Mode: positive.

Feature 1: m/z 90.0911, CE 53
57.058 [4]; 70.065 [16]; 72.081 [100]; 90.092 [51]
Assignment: Tentatively Dimethylethanolamine, CN(C)CCO (C4H11NO, [M+H]+). The spectrum may be mixed. It comes off at 14.8 min.
Peak formulas, by exact mass: 90.092 precursor | 72.081 C4H10N+ (H2O lost)
Candidates for C4H11NO [M+H]+, with the chance of each: Dimethylethanolamine, CN(C)CCO: 58% | none of these: 42%

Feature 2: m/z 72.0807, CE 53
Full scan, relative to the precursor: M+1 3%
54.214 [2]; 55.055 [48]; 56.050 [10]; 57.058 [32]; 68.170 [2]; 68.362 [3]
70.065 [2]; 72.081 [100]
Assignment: Ion formula C4H10N+; adduct and structure open. It comes off at 14.8 min.
Peak formulas, by exact mass: 72.081 precursor | 56.050 C3H6N+ (CH4 lost) | 55.055 C4H7+ (NH3 lost)

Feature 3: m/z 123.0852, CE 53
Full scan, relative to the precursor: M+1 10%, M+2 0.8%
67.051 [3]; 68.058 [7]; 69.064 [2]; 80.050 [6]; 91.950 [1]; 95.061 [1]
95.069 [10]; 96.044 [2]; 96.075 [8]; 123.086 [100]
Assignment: Precursor loses HCN to 96.075. No formula scored well. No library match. It comes off at 14.8 min.

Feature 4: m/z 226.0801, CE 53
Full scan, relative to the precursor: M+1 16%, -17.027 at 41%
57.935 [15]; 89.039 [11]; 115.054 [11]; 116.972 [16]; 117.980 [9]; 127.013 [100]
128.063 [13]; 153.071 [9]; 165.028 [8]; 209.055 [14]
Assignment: Ion formula C12H15ClNO+; adduct and structure open. The selected precursor is its M+2 isotope peak. It comes off at 14.8 min.

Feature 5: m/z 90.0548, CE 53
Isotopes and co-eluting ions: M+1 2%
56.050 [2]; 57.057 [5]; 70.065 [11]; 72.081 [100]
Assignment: Ion formula C3H8NO2+; adduct and structure open. Some main peaks are unassigned, so the spectrum may be mixed. It comes off at 14.9 min.

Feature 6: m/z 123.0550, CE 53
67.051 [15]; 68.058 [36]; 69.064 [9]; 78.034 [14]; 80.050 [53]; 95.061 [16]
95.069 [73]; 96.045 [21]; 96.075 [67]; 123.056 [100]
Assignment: Ion formula C6H7N2O+; adduct and structure open. The spectrum may be mixed. It comes off at 14.9 min.

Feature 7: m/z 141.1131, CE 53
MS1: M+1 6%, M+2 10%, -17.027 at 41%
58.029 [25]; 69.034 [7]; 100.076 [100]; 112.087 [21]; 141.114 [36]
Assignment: Tentative composition C6H13N4+. Some main peaks are unassigned, so the spectrum may be mixed. It comes off at 14.9 min.

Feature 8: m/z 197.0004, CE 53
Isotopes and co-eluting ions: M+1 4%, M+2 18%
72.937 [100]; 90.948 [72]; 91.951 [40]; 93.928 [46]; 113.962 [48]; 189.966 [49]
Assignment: Likely inorganic or metal-containing ion. It comes off at 14.9 min.

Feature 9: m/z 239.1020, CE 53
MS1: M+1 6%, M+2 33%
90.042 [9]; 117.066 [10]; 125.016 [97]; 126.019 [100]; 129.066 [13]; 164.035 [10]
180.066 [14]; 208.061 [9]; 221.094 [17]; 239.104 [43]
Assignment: Ion formula C13H17ClNO+; adduct and structure open. The selected precursor is its M+1 isotope peak. It comes off at 14.9 min.

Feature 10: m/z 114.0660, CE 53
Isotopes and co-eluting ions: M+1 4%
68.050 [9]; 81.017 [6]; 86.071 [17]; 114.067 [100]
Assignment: Ion C4H8N3O+, likely [M+H]+ of C4H7N3O; structure open. It comes off at 14.9 min.
Peak formulas, by exact mass: 114.067 precursor | 86.071 C3H8N3+ (CO lost)
Candidates for C4H7N3O [M+H]+, with the chance of each: Creatinine, CN1CC(=O)NC1=N: 27% | none of these: 73%

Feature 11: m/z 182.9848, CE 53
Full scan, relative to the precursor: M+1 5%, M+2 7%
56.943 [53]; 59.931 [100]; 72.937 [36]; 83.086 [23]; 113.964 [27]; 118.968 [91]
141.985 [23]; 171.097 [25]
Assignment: Likely inorganic or metal-containing ion. It comes off at 14.9 min.

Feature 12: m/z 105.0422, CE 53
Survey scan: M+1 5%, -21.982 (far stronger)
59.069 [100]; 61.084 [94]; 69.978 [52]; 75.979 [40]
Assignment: Ion formula C4H6N2Na+; adduct and structure open. This ion alone may not settle the call. Some main peaks are unassigned, so the spectrum may be mixed. It comes off at 14.9 min.

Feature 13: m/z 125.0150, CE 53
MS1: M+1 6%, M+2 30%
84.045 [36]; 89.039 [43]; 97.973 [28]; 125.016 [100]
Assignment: Tentative composition C7H6Cl+. A better scan would help confirm this. It comes off at 14.9 min.

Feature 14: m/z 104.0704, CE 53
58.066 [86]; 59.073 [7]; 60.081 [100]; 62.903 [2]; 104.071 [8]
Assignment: Ion C4H10NO2+, likely [M+H]+ of C4H9NO2; structure open. The spectrum may be mixed. It comes off at 14.9 min.
Peak formulas, by exact mass: 104.071 precursor | 60.081 C3H10N+ (CO2 lost) | 58.066 C3H8N+ (CH2O2 lost)

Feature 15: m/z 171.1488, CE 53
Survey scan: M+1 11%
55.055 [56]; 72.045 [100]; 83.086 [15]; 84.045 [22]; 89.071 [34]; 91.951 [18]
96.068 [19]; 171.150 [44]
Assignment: Tentatively 3-Cyclohexyl-1,1-dimethylurea, CN(C)C(=O)NC1CCCCC1 (C9H18N2O, [M+H]+). It comes off at 14.9 min.
Peak formulas, by exact mass: 171.150 precursor | 89.071 C3H9N2O+ (C6H10 lost) | 84.045 C4H6NO+ (C5H13N lost) | 83.086 C6H11+ (C3H8N2O lost) | 72.045 C3H6NO+ (C6H13N lost) | 55.055 C4H7+
Candidates for C9H18N2O [M+H]+, with the chance of each: 3-Cyclohexyl-1,1-dimethylurea, CN(C)C(=O)NC1CCCCC1: 51% | none of these: 49%

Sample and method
Organism or sample type: Rattus norvegicus
Acquired on: Thermo Q Exactive Orbitrap
Preparation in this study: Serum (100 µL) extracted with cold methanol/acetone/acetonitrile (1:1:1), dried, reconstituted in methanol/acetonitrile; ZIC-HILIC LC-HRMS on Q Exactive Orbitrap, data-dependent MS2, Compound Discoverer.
Material: serum
Health: control (group housed)
Dose: 15 mg/kg/day
Treatment: fluoxetine
Time: 3 weeks treatment
Title: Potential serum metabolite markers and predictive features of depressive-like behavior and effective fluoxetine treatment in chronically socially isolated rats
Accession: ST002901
